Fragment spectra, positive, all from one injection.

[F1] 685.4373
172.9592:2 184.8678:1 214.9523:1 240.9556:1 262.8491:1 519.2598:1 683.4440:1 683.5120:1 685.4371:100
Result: Best ion formula, uncertain: C37H67O7P2+. This scan alone may not settle the call. Elutes at 7.1 min.

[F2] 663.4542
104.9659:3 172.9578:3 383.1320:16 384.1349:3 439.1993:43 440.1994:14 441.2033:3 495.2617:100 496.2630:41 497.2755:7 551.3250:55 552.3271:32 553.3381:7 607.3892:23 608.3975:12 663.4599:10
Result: The ion is C42H64O4P+. This scan alone may not settle the call. Elutes at 8.4 min.

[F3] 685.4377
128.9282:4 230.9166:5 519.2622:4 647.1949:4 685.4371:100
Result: Best ion formula, uncertain: C42H63NaO4P+. This scan alone may not settle the call. Elutes at 6.4 min.

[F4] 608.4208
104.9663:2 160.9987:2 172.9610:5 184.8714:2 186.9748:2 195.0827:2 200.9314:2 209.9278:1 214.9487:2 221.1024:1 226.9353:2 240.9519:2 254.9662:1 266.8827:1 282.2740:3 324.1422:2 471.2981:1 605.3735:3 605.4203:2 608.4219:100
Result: Best ion formula, uncertain: C31H64NO6P2+. This scan alone may not settle the call. Elutes at 7.8 min.

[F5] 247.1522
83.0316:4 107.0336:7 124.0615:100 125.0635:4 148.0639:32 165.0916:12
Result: By mass alone: 107.0336 C3H7O4+. Formula: undetermined. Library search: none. Elutes at 8.2 min.

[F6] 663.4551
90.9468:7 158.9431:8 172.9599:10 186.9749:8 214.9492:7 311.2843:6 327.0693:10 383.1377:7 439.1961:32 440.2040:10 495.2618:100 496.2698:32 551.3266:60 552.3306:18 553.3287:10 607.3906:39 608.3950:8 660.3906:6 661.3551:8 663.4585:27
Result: The ion is C42H64O4P+. This scan alone may not settle the call. Elutes at 8.5 min.

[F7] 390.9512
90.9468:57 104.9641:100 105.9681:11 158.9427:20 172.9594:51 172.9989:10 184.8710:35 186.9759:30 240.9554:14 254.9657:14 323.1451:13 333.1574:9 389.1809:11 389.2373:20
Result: Reads as inorganic or metal-containing ion. (p = 0.80). Elutes at 9.1 min.

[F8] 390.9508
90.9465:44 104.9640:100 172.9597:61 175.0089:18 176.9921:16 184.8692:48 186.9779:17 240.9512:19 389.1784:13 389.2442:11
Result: Reads as inorganic or metal-containing ion. (p = 0.80). Elutes at 9.2 min.

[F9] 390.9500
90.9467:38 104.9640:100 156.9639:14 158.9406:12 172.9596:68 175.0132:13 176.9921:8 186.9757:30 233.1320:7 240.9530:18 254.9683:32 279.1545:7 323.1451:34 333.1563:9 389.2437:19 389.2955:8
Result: Reads as inorganic or metal-containing ion. (p = 0.80). Elutes at 9.0 min.

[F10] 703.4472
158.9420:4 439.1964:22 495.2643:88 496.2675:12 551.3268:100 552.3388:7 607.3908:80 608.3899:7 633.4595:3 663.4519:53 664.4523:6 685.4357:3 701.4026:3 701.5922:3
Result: Best ion formula, uncertain: C42H65NaO5P+. (p = 0.87). Elutes at 8.5 min.

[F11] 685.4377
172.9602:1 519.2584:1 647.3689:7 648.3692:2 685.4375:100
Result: Best ion formula, uncertain: C42H63NaO4P+. This ion alone may not settle the call. Elutes at 7.8 min.

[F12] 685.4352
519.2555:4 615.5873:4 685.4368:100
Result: The ion is C42H63NaO4P+. This ion alone may not settle the call. Elutes at 6.5 min.

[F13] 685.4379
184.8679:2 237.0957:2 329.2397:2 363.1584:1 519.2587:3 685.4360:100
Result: Best ion formula, uncertain: C42H63NaO4P+. This scan alone may not settle the call. Elutes at 6.6 min.

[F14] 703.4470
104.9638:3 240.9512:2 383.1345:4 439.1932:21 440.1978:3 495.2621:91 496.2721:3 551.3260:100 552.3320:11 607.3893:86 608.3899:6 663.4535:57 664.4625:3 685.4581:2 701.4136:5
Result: Best ion formula, uncertain: C42H65NaO5P+. (p = 0.87). Elutes at 8.4 min.
Peaks: 495.2621 C28H41NaO4P+ | 551.3260 C32H49NaO4P+

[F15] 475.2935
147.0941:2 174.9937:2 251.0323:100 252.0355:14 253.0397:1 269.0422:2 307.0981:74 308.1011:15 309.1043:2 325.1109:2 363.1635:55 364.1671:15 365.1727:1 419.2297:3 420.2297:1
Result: Best ion formula, uncertain: C26H35N8O+. This ion alone may not settle the call. Much of the strong signal is not assigned to this ion. Elutes at 5.7 min.

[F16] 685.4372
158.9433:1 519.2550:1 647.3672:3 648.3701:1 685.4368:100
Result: The ion is C42H63NaO4P+. This ion alone may not settle the call. Elutes at 7.8 min.

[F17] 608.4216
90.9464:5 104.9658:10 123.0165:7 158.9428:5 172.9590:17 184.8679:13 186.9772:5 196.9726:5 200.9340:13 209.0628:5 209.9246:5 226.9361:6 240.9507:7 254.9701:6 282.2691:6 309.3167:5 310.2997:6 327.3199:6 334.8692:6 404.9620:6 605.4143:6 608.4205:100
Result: Best ion formula, uncertain: C31H64NO6P2+. This scan alone may not settle the call. Elutes at 8.0 min.

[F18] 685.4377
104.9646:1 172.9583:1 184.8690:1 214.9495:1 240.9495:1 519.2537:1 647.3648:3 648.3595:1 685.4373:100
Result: The ion is C42H63NaO4P+. This ion alone may not settle the call. Elutes at 7.7 min.

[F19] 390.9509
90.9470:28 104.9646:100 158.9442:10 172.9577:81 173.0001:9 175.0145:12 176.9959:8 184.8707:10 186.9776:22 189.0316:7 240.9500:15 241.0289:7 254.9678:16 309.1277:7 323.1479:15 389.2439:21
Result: Reads as inorganic or metal-containing ion. (p = 0.80). Elutes at 9.1 min.

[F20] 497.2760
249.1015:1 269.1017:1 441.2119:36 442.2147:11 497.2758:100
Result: Best ion formula, uncertain: C26H34N8NaO+. This scan alone may not settle the call. (p = 0.78). Elutes at 5.7 min.
Peaks: 249.1015 C16H13N2O+ | 441.2119 C22H26N8NaO+ (C4H8 lost) | 497.2758 C26H34N8NaO+ precursor

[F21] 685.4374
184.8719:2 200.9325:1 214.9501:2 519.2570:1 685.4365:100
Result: Best ion formula, uncertain: C42H63NaO4P+. This scan alone may not settle the call. Elutes at 6.7 min.

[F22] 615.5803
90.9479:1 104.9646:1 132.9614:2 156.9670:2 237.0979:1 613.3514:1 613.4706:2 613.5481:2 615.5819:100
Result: Reads as inorganic or metal-containing ion. (p = 0.65). Elutes at 8.9 min.

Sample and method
Species named by the depositors: Skin microbe isolates
Instrument: impact HD
Study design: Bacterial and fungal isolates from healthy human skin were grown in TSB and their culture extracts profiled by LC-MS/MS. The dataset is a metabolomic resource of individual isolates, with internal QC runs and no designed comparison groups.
Setting: human skin isolate
Extract: SPE HLB, 100% MeOH elution
Medium: TSB
Material: culture extract of skin isolate
Data set: Human Skin Microbiome Isolates
Keywords: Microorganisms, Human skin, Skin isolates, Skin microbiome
